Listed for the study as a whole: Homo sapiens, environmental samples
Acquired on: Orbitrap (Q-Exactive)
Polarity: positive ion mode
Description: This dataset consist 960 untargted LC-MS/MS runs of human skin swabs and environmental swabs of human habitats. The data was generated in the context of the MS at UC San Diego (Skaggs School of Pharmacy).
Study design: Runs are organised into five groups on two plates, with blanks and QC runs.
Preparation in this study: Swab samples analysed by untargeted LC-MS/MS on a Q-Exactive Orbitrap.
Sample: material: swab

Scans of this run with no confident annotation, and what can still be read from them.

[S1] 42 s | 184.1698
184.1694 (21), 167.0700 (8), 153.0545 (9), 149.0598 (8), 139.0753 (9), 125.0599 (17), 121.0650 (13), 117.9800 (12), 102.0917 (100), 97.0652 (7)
C11H22NO+; most likely C11H21NO as [M+H]+. No structure assigned.

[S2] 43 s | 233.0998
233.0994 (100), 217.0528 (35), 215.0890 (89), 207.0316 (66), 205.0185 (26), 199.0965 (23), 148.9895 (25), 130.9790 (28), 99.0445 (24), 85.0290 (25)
Ion formula probably C8H18NaO6+. This ion alone may not settle the call. Some main peaks are unassigned, so the spectrum may be mixed.

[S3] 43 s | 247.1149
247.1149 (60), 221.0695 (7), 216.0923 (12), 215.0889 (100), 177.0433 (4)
Ion formula probably C9H20NaO6+. A better scan would help confirm this.

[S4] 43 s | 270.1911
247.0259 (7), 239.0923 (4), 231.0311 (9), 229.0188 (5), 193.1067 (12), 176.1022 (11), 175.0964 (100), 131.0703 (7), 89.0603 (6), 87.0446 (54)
C11H28NO6+; most likely C11H24O6 as [M+NH4]+. No structure assigned. A better scan would help confirm this.

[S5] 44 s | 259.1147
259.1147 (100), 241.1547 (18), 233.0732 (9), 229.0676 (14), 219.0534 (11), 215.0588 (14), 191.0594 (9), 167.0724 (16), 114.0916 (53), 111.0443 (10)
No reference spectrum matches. No confident formula.

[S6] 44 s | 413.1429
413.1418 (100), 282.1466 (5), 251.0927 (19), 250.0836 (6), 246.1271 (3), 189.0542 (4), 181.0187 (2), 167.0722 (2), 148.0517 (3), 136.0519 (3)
[M+Na]+ of C17H26O10; a weak lead is COc1cc(CC(O)CO)cc(OC)c1OC1OC(CO)C(O)C(O)C1O or something close to it.
Possible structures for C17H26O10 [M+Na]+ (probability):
- 0.66 COc1cc(CC(O)CO)cc(OC)c1OC1OC(CO)C(O)C(O)C1O
- 0.34 not listed

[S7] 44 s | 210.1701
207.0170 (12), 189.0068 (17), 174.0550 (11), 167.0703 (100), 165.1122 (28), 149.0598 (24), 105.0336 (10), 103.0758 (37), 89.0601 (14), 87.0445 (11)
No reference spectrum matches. No confident formula. Losses from the precursor: C2H7N to 165.1122.

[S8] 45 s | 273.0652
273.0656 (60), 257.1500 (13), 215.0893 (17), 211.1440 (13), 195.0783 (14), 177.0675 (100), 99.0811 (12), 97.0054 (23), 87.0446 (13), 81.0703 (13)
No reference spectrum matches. Tentative formulas, best first: C14H15ClNaO2+ (score 0.08, explains 56%). Low-mass fragments fit 99.0811 C6H11O+, 87.0446 C4H7O2+, 81.0703 C6H9+.
